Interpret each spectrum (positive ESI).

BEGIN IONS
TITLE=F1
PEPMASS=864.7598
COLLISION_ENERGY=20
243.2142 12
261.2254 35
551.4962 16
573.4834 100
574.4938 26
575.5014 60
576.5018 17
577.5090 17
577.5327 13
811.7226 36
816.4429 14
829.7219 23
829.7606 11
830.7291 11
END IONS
Best ion formula, uncertain: C53H102NO7+. Observed at 7.1 min.

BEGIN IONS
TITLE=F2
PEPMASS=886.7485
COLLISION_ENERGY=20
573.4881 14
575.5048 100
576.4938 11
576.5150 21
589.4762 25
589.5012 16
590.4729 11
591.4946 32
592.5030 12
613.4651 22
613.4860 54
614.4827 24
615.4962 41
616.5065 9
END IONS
C55H100NO7+; most likely C55H96O7 as [M+NH4]+. No structure assigned. Likely class: Glycerolipids. This scan alone may not settle the call. Observed at 7.2 min.
Peak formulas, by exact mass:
  615.4962: C39H67O5+
  613.4860: C39H65O5+
  592.5030: C37H68O5+•
  591.4946: C37H67O5+
  589.5012: C34H69O7+
  576.5150: C37H68O4+•
  575.5048: C37H67O4+
  573.4881: C37H65O4+

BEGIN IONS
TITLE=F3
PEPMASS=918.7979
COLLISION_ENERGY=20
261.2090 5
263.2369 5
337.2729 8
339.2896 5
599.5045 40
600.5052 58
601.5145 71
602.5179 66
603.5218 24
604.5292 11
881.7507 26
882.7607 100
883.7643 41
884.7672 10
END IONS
Ion formula C57H106NO7+; adduct and structure open. The selected precursor is its M+2 isotope peak. Observed at 7.1 min.

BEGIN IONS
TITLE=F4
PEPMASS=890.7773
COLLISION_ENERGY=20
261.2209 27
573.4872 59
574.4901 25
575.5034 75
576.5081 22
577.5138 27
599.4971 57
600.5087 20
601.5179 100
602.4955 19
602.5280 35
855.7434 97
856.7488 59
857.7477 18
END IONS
Best ion formula, uncertain: C55H104NO7+. Observed at 7.2 min.
Peak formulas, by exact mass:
  856.7488: C55H100O6+•
  855.7434: C55H99O6+ (H2O + NH3 lost)
  602.5280: C39H70O4+•
  602.4955: C34H68NO7+
  601.5179: C39H69O4+
  600.5087: C39H68O4+•
  575.5034: C37H67O4+
  573.4872: C37H65O4+
  261.2209: C18H29O+

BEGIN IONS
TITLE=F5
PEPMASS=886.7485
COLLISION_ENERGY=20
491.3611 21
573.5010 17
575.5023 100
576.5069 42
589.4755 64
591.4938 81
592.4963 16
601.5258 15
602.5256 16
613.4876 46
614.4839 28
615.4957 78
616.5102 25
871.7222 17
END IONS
Ion formula C55H100NO7+; adduct and structure open. Likely class: Glycerolipids. This scan alone may not settle the call. Observed at 7.3 min.
Peak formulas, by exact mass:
  871.7222: C54H97NO7+•
  616.5102: C39H68O5+•
  615.4957: C39H67O5+
  602.5256: C39H70O4+•
  575.5023: C37H67O4+
  491.3611: C29H49NO5+•

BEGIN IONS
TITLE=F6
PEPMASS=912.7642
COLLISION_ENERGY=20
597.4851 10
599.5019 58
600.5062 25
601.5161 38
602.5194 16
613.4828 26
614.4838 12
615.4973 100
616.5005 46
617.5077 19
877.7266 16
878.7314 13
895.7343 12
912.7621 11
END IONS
Best ion formula, uncertain: C57H102NO7+. Observed at 7.2 min.
Peak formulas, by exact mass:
  912.7621: precursor
  895.7343: C57H99O7+ (NH3 lost)
  878.7314: C57H98O6+•
  877.7266: C57H97O6+ (H2O + NH3 lost)
  615.4973: C39H67O5+
  613.4828: C39H65O5+
  601.5161: C39H69O4+
  599.5019: C39H67O4+
  597.4851: C39H65O4+

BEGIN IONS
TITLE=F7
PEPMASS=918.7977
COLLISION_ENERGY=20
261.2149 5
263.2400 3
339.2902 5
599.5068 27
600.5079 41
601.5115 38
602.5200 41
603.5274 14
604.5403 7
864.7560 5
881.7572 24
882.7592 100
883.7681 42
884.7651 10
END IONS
Ion formula C57H106NO7+; adduct and structure open. Likely class: Glycerolipids. The selected precursor is its M+2 isotope peak. Observed at 7.2 min.

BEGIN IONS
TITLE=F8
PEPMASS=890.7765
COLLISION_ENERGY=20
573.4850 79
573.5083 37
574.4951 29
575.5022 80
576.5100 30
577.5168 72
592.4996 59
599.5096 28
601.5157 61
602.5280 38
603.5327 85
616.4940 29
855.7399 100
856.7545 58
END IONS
Best ion formula, uncertain: C55H104NO7+. Likely class: Glycerolipids. Observed at 7.3 min.
Peak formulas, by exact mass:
  856.7545: C55H100O6+•
  855.7399: C55H99O6+ (H2O + NH3 lost)
  603.5327: C39H71O4+
  602.5280: C39H70O4+•
  601.5157: C39H69O4+
  577.5168: C37H69O4+
  576.5100: C37H68O4+•
  575.5022: C37H67O4+
  574.4951: C37H66O4+•
  573.5083: C34H69O6+
  573.4850: C37H65O4+

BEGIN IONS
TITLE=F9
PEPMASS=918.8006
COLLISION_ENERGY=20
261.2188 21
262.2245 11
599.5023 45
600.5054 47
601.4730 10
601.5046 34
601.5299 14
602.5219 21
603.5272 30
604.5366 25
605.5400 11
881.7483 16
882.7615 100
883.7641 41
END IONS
Ion formula C57H106NO7+; adduct and structure open. Likely class: Glycerolipids. The selected precursor is its M+2 isotope peak. Observed at 7.3 min.

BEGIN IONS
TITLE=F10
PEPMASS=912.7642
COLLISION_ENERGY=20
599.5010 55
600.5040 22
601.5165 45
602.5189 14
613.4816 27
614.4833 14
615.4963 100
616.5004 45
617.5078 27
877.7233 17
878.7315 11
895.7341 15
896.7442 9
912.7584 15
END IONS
Best ion formula, uncertain: C57H102NO7+. Observed at 7.2 min.
Peak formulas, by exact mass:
  912.7584: precursor
  895.7341: C57H99O7+ (NH3 lost)
  878.7315: C57H98O6+•
  877.7233: C57H97O6+ (H2O + NH3 lost)
  615.4963: C39H67O5+
  613.4816: C39H65O5+
  601.5165: C39H69O4+
  599.5010: C39H67O4+

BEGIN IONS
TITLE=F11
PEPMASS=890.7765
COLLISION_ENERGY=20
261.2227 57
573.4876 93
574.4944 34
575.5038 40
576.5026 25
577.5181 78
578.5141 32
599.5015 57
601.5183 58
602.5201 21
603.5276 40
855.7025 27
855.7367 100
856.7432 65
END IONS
Ion formula C55H104NO7+; adduct and structure open. Likely class: Glycerolipids. Observed at 7.2 min.
Peak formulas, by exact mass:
  856.7432: C54H98NO6+ (CH6O lost)
  601.5183: C39H69O4+
  578.5141: C36H68NO4+
  577.5181: C37H69O4+
  575.5038: C37H67O4+
  574.4944: C37H66O4+•
  573.4876: C37H65O4+
  261.2227: C18H29O+

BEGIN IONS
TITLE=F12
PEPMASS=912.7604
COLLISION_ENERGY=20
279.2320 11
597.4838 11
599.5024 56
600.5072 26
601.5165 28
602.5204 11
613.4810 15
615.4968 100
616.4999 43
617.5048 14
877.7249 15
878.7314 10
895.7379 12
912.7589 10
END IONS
Best ion formula, uncertain: C57H102NO7+. Observed at 7.2 min.
Peak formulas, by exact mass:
  912.7589: precursor
  895.7379: C57H99O7+ (NH3 lost)
  877.7249: C57H97O6+ (H2O + NH3 lost)
  615.4968: C39H67O5+
  613.4810: C39H65O5+
  601.5165: C39H69O4+
  599.5024: C39H67O4+
  279.2320: C18H31O2+

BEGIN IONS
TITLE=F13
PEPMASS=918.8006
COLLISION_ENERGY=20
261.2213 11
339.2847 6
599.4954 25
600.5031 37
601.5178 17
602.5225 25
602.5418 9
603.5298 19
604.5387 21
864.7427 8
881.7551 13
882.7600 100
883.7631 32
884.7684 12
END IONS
Ion formula C57H106NO7+; adduct and structure open. Likely class: Glycerolipids. The selected precursor is its M+2 isotope peak. Observed at 7.2 min.

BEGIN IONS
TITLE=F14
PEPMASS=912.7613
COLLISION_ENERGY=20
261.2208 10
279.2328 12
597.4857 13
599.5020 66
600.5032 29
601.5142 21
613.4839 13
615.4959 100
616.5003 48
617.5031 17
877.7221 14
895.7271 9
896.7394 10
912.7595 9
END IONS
Best ion formula, uncertain: C57H102NO7+. Observed at 7.2 min.
Peak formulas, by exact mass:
  912.7595: precursor
  896.7394: C56H98NO7+ (CH4 lost)
  615.4959: C39H67O5+
  613.4839: C39H65O5+
  599.5020: C39H67O4+
  597.4857: C39H65O4+
  279.2328: C18H31O2+
  261.2208: C18H29O+

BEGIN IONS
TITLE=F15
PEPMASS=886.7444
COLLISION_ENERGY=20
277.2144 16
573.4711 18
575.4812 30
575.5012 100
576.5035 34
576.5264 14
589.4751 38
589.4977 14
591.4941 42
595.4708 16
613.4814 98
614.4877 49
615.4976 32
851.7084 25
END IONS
C55H100NO7+; most likely C55H96O7 as [M+NH4]+. No structure assigned. Likely class: Glycerolipids. This scan alone may not settle the call. Observed at 7.2 min.
Peak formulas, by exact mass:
  851.7084: C55H95O6+ (H2O + NH3 lost)
  615.4976: C39H67O5+
  613.4814: C39H65O5+
  576.5264: C41H68O+•
  575.5012: C37H67O4+
  573.4711: C33H65O7+

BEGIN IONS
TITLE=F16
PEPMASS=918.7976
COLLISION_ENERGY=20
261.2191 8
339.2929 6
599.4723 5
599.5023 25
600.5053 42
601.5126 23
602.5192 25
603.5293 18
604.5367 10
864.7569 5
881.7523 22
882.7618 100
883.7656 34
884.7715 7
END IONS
Ion formula C57H106NO7+; adduct and structure open. Likely class: Glycerolipids. The selected precursor is its M+2 isotope peak. Observed at 7.2 min.

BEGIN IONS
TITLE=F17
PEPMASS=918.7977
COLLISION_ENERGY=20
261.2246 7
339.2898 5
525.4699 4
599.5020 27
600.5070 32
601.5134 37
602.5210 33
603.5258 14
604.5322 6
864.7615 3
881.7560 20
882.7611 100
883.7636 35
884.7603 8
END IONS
Ion formula C57H106NO7+; adduct and structure open. The selected precursor is its M+2 isotope peak. Observed at 7.2 min.

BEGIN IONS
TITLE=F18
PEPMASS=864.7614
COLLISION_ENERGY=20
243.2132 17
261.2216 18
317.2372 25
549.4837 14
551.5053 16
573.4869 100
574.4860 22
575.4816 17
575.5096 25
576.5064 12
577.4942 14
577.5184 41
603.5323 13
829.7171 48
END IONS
Ion formula C53H102NO7+; adduct and structure open. Observed at 7.2 min.

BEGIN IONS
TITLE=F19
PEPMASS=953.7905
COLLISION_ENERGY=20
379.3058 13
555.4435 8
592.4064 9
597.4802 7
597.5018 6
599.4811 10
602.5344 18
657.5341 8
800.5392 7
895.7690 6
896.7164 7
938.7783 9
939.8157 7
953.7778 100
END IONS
Best ion formula, uncertain: C59H105N2O7+. Another ion of the same compound would help confirm this. Observed at 7.2 min.
Peak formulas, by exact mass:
  896.7164: C55H96N2O7+•
  657.5341: C41H71NO5+•
  602.5344: C35H72NO6+
  599.4811: C37H63N2O4+
  597.5018: C38H65N2O3+
  597.4802: C34H65N2O6+
  592.4064: C33H56N2O7+•
  555.4435: C36H59O4+
  379.3058: C20H43O6+

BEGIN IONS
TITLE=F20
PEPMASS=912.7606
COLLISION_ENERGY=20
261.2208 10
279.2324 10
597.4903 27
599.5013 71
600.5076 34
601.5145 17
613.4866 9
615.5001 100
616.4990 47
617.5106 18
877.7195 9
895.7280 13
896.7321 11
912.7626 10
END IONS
Best ion formula, uncertain: C57H102NO7+. Observed at 7.1 min.
Peak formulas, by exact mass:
  912.7626: precursor
  896.7321: C56H98NO7+ (CH4 lost)
  617.5106: C39H69O5+
  615.5001: C39H67O5+
  613.4866: C39H65O5+
  599.5013: C39H67O4+
  597.4903: C39H65O4+
  279.2324: C18H31O2+
  261.2208: C18H29O+

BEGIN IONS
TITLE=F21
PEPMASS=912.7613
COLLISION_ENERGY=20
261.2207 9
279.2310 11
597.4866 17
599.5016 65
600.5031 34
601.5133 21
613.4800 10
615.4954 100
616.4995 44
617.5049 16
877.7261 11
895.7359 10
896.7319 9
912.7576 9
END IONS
Best ion formula, uncertain: C57H102NO7+. Observed at 7.2 min.
Peak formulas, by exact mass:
  912.7576: precursor
  896.7319: C56H98NO7+ (CH4 lost)
  895.7359: C57H99O7+ (NH3 lost)
  877.7261: C57H97O6+ (H2O + NH3 lost)
  615.4954: C39H67O5+
  613.4800: C39H65O5+
  599.5016: C39H67O4+
  597.4866: C39H65O4+
  279.2310: C18H31O2+
  261.2207: C18H29O+

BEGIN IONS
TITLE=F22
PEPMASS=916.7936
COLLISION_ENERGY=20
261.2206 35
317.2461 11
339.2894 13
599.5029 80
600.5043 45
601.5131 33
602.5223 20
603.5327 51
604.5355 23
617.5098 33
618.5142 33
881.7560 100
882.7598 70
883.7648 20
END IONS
Ion formula C57H106NO7+; adduct and structure open. Likely class: Glycerolipids. This scan alone may not settle the call. Observed at 7.3 min.
Peak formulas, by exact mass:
  882.7598: C56H100NO6+ (CH6O lost)
  881.7560: C57H101O6+ (H2O + NH3 lost)
  603.5327: C39H71O4+
  599.5029: C39H67O4+
  339.2894: C21H39O3+
  317.2461: C21H33O2+
  261.2206: C18H29O+

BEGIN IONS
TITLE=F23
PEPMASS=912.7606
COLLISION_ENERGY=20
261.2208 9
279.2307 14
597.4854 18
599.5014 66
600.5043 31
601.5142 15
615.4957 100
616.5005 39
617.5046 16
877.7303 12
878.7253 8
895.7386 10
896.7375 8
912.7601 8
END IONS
Best ion formula, uncertain: C57H102NO7+. Observed at 7.1 min.
Peak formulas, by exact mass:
  912.7601: precursor
  896.7375: C56H98NO7+ (CH4 lost)
  895.7386: C57H99O7+ (NH3 lost)
  878.7253: C56H96NO6+ (CH6O lost)
  877.7303: C57H97O6+ (H2O + NH3 lost)
  615.4957: C39H67O5+
  599.5014: C39H67O4+
  597.4854: C39H65O4+
  279.2307: C18H31O2+
  261.2208: C18H29O+

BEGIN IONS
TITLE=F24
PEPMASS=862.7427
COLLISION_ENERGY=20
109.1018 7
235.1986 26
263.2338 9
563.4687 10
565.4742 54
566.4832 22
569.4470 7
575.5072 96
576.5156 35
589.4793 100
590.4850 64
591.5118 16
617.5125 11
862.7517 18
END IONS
Best ion formula, uncertain: C53H100NO7+. Observed at 7.3 min.
Peak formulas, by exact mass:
  862.7517: precursor
  617.5125: C39H69O5+
  589.4793: C37H65O5+
  575.5072: C37H67O4+
  563.4687: C35H63O5+
  109.1018: C8H13+

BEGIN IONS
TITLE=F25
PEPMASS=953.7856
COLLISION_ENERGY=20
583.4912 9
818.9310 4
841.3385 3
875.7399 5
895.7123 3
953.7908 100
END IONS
Best ion formula, uncertain: C59H105N2O7+. Another ion of the same compound would help confirm this. Observed at 7.3 min.
Peak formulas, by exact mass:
  953.7908: precursor
  895.7123: C55H95N2O7+ (C4H10 lost)
  875.7399: C53H99N2O7+ (C6H6 lost)
  583.4912: C35H67O6+

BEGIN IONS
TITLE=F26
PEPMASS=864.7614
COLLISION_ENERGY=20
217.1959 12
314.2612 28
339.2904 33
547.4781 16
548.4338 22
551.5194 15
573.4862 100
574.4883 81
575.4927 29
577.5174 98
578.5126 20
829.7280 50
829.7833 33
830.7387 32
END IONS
Best ion formula, uncertain: C53H102NO7+. Observed at 7.2 min.

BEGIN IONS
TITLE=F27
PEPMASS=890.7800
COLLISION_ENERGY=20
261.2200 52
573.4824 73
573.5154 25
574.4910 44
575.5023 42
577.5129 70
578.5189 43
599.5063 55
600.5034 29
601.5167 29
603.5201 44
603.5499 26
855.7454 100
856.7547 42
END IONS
Ion formula C55H104NO7+; adduct and structure open. This scan alone may not settle the call. Observed at 7.2 min.

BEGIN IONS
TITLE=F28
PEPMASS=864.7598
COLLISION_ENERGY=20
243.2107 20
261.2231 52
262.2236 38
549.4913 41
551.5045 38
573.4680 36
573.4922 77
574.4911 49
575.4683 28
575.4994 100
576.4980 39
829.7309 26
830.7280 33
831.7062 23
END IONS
Best ion formula, uncertain: C53H102NO7+. This scan alone may not settle the call. Observed at 7.1 min.

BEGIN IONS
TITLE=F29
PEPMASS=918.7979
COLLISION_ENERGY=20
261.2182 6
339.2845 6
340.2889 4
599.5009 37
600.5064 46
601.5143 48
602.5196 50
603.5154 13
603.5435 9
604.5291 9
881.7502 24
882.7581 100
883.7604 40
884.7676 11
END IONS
Ion formula C57H106NO7+; adduct and structure open. Likely class: Glycerolipids. The selected precursor is its M+2 isotope peak. Observed at 7.1 min.

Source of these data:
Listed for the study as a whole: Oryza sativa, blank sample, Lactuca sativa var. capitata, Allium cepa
Acquired on: Waters Xevo G2 Q-Tof
Run details: tissue: seed; organism: Glycine max; cultivar: Enrei
Study: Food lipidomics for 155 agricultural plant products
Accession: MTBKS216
